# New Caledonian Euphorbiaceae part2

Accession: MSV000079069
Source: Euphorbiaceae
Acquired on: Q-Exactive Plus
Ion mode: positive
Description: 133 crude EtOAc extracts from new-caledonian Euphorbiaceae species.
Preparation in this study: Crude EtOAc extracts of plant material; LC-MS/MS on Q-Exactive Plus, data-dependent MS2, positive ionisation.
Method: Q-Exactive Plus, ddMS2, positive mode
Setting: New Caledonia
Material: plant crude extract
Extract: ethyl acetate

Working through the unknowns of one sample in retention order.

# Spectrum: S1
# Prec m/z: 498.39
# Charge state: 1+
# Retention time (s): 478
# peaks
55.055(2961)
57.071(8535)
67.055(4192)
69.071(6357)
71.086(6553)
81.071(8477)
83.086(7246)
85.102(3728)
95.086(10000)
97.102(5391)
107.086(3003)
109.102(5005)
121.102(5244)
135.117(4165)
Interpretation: By mass alone: 109.102 C8H13+, 107.086 C8H11+, 97.102 C7H13+, 95.086 C7H11+, 83.086 C6H11+. No formula scored well. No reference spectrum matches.

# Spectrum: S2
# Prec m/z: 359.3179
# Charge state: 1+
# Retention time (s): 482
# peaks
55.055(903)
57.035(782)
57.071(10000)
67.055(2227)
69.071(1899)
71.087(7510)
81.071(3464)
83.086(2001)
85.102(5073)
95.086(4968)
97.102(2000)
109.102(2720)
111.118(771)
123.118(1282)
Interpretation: By mass alone: 109.102 C8H13+, 97.102 C7H13+. No formula scored well. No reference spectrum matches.

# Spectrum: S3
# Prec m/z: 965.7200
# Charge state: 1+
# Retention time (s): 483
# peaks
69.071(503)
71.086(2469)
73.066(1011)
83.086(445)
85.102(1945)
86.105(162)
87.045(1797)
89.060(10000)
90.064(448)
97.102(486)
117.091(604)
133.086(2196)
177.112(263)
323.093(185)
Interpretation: Likely formula C48H98O17 ([M+NH4]+, ion C48H102NO17+). What was isolated is the M+1 isotope of that ion.

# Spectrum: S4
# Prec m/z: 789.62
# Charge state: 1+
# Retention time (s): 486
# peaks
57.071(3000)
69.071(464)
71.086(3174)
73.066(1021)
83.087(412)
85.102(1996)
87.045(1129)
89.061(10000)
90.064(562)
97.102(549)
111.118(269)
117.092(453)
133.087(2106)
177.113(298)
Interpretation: By mass alone: 97.102 C7H13+, 89.061 C4H9O2+, 87.045 C4H7O2+, 85.102 C6H13+. Possible markers: 89.061 (polyethylene glycol unit). No formula scored well. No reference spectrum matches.

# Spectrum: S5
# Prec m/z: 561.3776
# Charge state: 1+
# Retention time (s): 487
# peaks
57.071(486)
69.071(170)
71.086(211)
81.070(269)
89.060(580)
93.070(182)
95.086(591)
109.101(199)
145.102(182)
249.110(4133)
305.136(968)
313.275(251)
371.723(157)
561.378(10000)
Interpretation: By mass alone: 95.086 C7H11+, 89.060 C4H9O2+, 81.070 C6H9+, 71.086 C5H11+, 57.071 C4H9+. No formula scored well. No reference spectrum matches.

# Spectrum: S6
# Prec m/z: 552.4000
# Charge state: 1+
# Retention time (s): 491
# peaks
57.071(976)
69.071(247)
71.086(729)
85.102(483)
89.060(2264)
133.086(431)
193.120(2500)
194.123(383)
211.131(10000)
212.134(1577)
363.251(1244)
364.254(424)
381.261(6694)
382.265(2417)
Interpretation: By mass alone: 89.060 C4H9O2+, 71.086 C5H11+, 57.071 C4H9+. Possible markers: 89.060 (polyethylene glycol unit). No formula scored well. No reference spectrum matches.

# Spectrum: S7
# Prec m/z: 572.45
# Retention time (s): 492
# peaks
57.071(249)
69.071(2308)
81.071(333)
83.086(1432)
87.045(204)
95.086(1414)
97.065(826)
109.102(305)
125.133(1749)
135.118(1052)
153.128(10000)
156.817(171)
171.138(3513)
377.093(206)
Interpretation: By mass alone: 153.128 C10H17O+, 125.133 C9H17+, 97.065 C6H9O+, 95.086 C7H11+, 83.086 C6H11+, 69.071 C5H9+. No formula scored well. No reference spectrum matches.

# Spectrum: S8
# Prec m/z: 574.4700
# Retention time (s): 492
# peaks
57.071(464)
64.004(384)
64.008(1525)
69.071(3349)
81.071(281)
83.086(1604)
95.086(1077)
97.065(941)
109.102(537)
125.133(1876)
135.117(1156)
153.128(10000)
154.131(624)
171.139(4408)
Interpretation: By mass alone: 171.139 C10H19O2+, 153.128 C10H17O+, 125.133 C9H17+, 109.102 C8H13+, 97.065 C6H9O+, 95.086 C7H11+, 83.086 C6H11+. No formula scored well. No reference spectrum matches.

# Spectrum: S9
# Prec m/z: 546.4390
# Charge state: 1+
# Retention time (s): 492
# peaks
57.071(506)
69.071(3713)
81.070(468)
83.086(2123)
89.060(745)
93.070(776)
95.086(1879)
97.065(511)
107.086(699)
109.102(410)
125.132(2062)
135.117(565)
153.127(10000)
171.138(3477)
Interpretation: By mass alone: 125.132 C9H17+, 107.086 C8H11+, 97.065 C6H9O+, 95.086 C7H11+, 93.070 C7H9+, 89.060 C4H9O2+, 83.086 C6H11+, 69.071 C5H9+, 57.071 C4H9+. No formula scored well. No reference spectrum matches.

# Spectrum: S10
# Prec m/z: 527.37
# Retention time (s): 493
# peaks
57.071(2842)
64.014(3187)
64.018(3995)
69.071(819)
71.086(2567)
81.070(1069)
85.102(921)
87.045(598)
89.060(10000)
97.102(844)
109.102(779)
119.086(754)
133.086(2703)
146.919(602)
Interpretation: By mass alone: 119.086 C9H11+, 109.102 C8H13+, 97.102 C7H13+, 89.060 C4H9O2+, 85.102 C6H13+, 81.070 C6H9+, 71.086 C5H11+, 69.071 C5H9+, 64.018 C4H2N+, 57.071 C4H9+. Possible markers: 89.060 (polyethylene glycol unit). No formula scored well. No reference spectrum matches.

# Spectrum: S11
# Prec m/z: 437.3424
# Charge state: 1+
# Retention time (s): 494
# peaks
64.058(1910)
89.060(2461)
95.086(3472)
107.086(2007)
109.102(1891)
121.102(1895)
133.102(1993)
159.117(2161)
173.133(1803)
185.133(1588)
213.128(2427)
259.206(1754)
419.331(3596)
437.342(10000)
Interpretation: By mass alone: 173.133 C13H17+, 159.117 C12H15+, 109.102 C8H13+, 107.086 C8H11+, 95.086 C7H11+, 89.060 C4H9O2+. Possible markers: 89.060 (polyethylene glycol unit). No formula scored well. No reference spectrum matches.

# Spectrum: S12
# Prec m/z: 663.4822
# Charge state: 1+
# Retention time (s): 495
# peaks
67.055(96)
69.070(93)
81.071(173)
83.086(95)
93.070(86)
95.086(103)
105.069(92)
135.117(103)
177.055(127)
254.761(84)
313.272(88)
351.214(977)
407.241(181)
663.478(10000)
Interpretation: By mass alone: 95.086 C7H11+, 93.070 C7H9+, 83.086 C6H11+, 81.071 C6H9+, 69.070 C5H9+, 67.055 C5H7+. No formula scored well. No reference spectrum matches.

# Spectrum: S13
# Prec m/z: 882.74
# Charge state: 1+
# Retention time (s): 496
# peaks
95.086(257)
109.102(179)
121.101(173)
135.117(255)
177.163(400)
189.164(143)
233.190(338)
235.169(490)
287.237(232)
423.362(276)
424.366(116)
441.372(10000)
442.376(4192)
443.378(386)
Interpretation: Tentative composition C60H97O4+. What was isolated is the M+1 isotope of that ion.

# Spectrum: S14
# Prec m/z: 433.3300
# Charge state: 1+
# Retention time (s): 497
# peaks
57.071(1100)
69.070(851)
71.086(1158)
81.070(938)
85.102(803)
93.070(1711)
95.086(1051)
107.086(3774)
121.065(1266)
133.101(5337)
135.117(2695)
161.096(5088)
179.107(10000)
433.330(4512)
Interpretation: By mass alone: 121.065 C8H9O+, 107.086 C8H11+, 95.086 C7H11+, 93.070 C7H9+, 85.102 C6H13+, 81.070 C6H9+, 71.086 C5H11+, 69.070 C5H9+, 57.071 C4H9+. No formula scored well. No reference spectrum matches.

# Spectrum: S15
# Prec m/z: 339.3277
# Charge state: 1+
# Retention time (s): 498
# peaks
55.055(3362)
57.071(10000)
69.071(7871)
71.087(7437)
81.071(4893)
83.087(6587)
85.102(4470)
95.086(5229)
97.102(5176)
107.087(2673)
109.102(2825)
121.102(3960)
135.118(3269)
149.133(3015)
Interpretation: By mass alone: 109.102 C8H13+. No formula scored well. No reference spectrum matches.

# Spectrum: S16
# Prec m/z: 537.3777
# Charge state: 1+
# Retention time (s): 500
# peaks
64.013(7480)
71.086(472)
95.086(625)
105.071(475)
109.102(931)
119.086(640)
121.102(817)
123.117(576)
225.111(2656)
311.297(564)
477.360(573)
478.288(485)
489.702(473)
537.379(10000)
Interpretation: By mass alone: 123.117 C9H15+, 119.086 C9H11+, 109.102 C8H13+, 105.071 C8H9+, 95.086 C7H11+, 71.086 C5H11+. No formula scored well. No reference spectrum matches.

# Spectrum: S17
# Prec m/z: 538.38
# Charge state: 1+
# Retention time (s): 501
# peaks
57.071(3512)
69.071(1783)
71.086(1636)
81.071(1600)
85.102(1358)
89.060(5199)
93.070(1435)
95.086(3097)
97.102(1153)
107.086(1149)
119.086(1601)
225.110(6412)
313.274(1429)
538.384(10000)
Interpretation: By mass alone: 119.086 C9H11+, 107.086 C8H11+, 97.102 C7H13+, 95.086 C7H11+, 93.070 C7H9+, 89.060 C4H9O2+, 85.102 C6H13+, 81.071 C6H9+, 71.086 C5H11+, 69.071 C5H9+. Possible markers: 89.060 (polyethylene glycol unit). No formula scored well. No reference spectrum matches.

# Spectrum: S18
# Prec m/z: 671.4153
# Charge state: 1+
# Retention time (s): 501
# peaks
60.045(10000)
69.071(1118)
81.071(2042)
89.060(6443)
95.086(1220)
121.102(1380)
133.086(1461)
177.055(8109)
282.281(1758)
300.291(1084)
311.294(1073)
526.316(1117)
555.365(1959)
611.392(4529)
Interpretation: By mass alone: 95.086 C7H11+, 89.060 C4H9O2+, 69.071 C5H9+. Possible markers: 89.060 (polyethylene glycol unit). No formula scored well. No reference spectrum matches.

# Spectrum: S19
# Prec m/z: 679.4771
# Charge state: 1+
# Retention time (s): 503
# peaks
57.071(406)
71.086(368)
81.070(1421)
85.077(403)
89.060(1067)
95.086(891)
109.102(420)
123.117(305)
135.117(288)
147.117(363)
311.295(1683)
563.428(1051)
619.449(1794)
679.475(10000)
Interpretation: By mass alone: 147.117 C11H15+, 123.117 C9H15+, 109.102 C8H13+, 95.086 C7H11+, 89.060 C4H9O2+, 85.077 C4H9N2+, 81.070 C6H9+, 71.086 C5H11+, 57.071 C4H9+. Possible markers: 89.060 (polyethylene glycol unit). No formula scored well. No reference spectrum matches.

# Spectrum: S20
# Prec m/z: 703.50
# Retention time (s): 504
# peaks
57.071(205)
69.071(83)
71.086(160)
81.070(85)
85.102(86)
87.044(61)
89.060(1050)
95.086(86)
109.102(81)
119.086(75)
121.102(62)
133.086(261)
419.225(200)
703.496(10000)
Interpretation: By mass alone: 119.086 C9H11+, 109.102 C8H13+, 95.086 C7H11+, 89.060 C4H9O2+, 87.044 C4H7O2+, 85.102 C6H13+, 81.070 C6H9+, 71.086 C5H11+, 69.071 C5H9+, 57.071 C4H9+. Possible markers: 89.060 (polyethylene glycol unit). No formula scored well. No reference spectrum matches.

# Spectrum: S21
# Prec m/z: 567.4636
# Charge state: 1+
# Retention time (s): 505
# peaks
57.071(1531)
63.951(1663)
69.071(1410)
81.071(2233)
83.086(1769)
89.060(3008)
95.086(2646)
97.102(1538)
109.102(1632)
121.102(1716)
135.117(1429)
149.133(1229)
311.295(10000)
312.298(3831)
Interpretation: By mass alone: 149.133 C11H17+, 109.102 C8H13+, 97.102 C7H13+, 95.086 C7H11+, 89.060 C4H9O2+, 83.086 C6H11+, 81.071 C6H9+, 69.071 C5H9+, 57.071 C4H9+. Possible markers: 89.060 (polyethylene glycol unit). No formula scored well. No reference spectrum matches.

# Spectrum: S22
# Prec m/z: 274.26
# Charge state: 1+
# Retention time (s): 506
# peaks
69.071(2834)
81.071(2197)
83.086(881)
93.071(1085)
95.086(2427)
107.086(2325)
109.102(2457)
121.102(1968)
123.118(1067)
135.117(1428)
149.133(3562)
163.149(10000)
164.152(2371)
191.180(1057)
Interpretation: Tentative composition C20H33+. What was isolated is the M+1 isotope of that ion.

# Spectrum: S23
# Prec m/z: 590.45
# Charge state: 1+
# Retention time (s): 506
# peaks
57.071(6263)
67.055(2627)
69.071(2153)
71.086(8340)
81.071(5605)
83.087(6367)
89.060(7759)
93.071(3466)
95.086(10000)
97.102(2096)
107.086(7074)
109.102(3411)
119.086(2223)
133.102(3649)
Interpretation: By mass alone: 119.086 C9H11+, 109.102 C8H13+, 107.086 C8H11+, 95.086 C7H11+, 93.071 C7H9+, 89.060 C4H9O2+, 71.086 C5H11+, 67.055 C5H7+. Possible markers: 89.060 (polyethylene glycol unit). No formula scored well. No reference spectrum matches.

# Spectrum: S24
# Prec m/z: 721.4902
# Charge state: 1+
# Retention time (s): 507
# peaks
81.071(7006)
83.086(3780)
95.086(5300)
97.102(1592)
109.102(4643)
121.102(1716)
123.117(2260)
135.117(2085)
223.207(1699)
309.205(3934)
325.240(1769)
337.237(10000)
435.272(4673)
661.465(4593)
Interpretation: By mass alone: 123.117 C9H15+, 109.102 C8H13+, 97.102 C7H13+, 95.086 C7H11+, 83.086 C6H11+. No formula scored well. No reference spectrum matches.

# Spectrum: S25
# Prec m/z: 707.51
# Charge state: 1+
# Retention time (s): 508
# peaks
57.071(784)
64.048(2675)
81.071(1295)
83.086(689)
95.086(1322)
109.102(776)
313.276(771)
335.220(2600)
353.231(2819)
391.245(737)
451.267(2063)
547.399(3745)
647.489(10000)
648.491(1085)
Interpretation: By mass alone: 109.102 C8H13+, 83.086 C6H11+. No formula scored well. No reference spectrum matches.

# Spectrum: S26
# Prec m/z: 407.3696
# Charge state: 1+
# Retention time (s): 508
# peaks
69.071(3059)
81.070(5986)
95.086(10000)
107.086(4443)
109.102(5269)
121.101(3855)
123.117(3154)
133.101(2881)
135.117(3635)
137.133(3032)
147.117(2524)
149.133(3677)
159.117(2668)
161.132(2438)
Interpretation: By mass alone: 161.132 C12H17+, 159.117 C12H15+, 149.133 C11H17+, 147.117 C11H15+, 137.133 C10H17+, 123.117 C9H15+, 109.102 C8H13+, 107.086 C8H11+, 95.086 C7H11+, 81.070 C6H9+, 69.071 C5H9+. No formula scored well. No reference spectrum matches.

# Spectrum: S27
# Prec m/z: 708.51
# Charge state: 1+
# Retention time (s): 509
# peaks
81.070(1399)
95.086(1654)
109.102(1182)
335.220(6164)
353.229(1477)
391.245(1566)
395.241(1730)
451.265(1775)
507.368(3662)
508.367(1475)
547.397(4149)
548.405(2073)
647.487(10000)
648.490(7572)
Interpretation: Likely formula C39H72O9 ([M+Na]+, ion C39H72NaO9+). What was isolated is the M+1 isotope of that ion.

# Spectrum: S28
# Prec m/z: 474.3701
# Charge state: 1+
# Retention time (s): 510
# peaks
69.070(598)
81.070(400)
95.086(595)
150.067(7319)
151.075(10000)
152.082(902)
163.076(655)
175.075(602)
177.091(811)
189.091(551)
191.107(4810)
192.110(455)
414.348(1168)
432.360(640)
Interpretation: By mass alone: 95.086 C7H11+, 69.070 C5H9+. No formula scored well. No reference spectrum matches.

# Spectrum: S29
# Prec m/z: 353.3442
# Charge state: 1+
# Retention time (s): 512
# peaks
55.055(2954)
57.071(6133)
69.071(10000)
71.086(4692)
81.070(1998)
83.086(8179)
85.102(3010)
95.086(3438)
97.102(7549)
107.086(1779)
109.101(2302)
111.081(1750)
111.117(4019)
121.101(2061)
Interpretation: By mass alone: 111.117 C8H15+, 111.081 C7H11O+, 109.101 C8H13+, 107.086 C8H11+, 97.102 C7H13+, 95.086 C7H11+, 85.102 C6H13+, 83.086 C6H11+, 81.070 C6H9+, 71.086 C5H11+, 69.071 C5H9+, 57.071 C4H9+, 55.055 C4H7+. No formula scored well. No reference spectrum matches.
